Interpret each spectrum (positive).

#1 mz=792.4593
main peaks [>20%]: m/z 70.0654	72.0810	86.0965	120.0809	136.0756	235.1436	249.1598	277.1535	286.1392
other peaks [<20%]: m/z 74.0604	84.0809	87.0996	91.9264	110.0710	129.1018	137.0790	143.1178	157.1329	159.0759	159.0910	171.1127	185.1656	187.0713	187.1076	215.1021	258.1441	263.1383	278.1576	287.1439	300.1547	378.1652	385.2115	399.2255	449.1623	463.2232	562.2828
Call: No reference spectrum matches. Formula: undetermined. Low-mass fragments fit 159.0910 C10H11N2+, 120.0809 C8H10N+, 86.0965 C5H12N+, 72.0810 C4H10N+, 70.0654 C4H8N+. Eluted at 174 s.

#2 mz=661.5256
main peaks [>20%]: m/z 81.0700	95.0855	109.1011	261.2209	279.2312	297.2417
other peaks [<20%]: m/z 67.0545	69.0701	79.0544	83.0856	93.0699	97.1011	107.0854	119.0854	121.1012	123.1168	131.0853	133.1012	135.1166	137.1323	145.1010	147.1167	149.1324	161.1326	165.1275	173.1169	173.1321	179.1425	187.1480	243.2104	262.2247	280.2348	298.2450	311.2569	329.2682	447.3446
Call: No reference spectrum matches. Tentative formulas, best first: C37H73O9+, score 0.55; C36H74N2O6P+, score 0.14. The first would be C37H72O9 as [M+H]+. If C37H73O9+: fragments: 329.2682 C19H37O4+, 311.2569 C19H35O3+, 297.2417 C18H33O3+, 279.2312 C18H31O2+, 261.2209 C18H29O+, 243.2104 C18H27+, 187.1480 C14H19+, 179.1425 C12H19O+, 173.1321 C13H17+, 165.1275 C11H17O+, 161.1326 C12H17+, 149.1324 C11H17+, 147.1167 C11H15+, 137.1323 C10H17+, 135.1166 C10H15+, 133.1012 C10H13+, 131.0853 C10H11+, 123.1168 C9H15+, 121.1012 C9H13+, 119.0854 C9H11+, 109.1011 C8H13+, 107.0854 C8H11+, 97.1011 C7H13+, 95.0855 C7H11+, 93.0699 C7H9+, 83.0856 C6H11+, 81.0700 C6H9+, 69.0701 C5H9+, 67.0545 C5H7+. Eluted at 310 s.

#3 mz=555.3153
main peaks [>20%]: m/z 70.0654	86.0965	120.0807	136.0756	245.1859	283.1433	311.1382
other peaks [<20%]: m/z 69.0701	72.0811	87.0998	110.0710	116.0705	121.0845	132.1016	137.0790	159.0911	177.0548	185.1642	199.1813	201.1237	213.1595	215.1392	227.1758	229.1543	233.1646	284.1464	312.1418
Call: Best ion formula, uncertain: C30H43N4O6+. (p = 0.61). Eluted at 190 s.
Peak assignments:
311.1382 C18H19N2O3+
283.1433 C17H19N2O2+
245.1859 C12H25N2O3+
233.1646 C14H21N2O+
229.1543 C11H21N2O3+
227.1758 C12H23N2O2+
215.1392 C10H19N2O3+
213.1595 C11H21N2O2+
177.0548 C10H9O3+
136.0756 C8H10NO+
120.0807 C8H10N+
116.0705 C5H10NO2+
86.0965 C5H12N+
72.0811 C4H10N+
70.0654 C4H8N+

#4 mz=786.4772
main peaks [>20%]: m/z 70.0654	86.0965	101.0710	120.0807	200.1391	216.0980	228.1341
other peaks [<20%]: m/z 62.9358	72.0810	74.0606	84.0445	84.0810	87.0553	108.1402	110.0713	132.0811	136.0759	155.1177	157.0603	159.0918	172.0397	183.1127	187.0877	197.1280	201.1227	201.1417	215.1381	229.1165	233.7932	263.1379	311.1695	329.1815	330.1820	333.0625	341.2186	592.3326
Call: Likely formula C35H63N9O11 ([M+H]+, ion C35H64N9O11+). (p = 0.88). Eluted at 184 s.
Peak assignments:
228.1341 C10H18N3O3+
201.1227 C9H17N2O3+
200.1391 C9H18N3O2+
197.1280 C10H17N2O2+
183.1127 C9H15N2O2+
159.0918 C10H11N2+
157.0603 C6H9N2O3+
155.1177 C8H15N2O+
136.0759 C8H10NO+
120.0807 C8H10N+
110.0713 C5H8N3+
101.0710 C4H9N2O+
87.0553 C3H7N2O+
86.0965 C5H12N+
84.0810 C5H10N+
84.0445 C4H6NO+
72.0810 C4H10N+
70.0654 C4H8N+

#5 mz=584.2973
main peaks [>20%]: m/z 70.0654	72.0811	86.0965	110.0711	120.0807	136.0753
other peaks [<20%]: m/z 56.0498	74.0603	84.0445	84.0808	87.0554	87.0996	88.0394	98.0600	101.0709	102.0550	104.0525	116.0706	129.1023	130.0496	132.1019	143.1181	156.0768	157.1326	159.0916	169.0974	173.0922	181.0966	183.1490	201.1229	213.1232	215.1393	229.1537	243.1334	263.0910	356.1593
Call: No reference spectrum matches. Formula: undetermined. Low-mass fragments fit 120.0807 C8H10N+, 116.0706 C5H10NO2+, 87.0554 C3H7N2O+, 86.0965 C5H12N+, 84.0808 C5H10N+, 84.0445 C4H6NO+, 74.0603 C3H8NO+, 72.0811 C4H10N+, 70.0654 C4H8N+. Eluted at 162 s.

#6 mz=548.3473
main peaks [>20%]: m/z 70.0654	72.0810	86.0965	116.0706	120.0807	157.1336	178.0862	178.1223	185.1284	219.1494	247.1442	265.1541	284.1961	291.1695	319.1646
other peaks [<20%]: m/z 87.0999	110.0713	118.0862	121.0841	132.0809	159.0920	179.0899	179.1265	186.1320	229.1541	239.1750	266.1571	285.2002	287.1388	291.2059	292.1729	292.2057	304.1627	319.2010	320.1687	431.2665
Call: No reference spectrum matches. Formula: undetermined. Low-mass fragments fit 120.0807 C8H10N+, 116.0706 C5H10NO2+, 86.0965 C5H12N+, 72.0810 C4H10N+, 70.0654 C4H8N+. Eluted at 180 s.

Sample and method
Species: Mus musculus
MS platform: Q Exactive
Preparation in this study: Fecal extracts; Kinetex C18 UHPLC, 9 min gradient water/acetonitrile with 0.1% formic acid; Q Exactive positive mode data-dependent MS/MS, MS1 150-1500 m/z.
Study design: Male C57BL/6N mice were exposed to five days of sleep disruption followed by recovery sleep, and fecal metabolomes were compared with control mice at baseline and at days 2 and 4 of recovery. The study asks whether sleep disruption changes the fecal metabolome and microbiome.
Strain: C57BL/6N
Material: feces
Method: C18 UHPLC, Q Exactive, positive mode
Study: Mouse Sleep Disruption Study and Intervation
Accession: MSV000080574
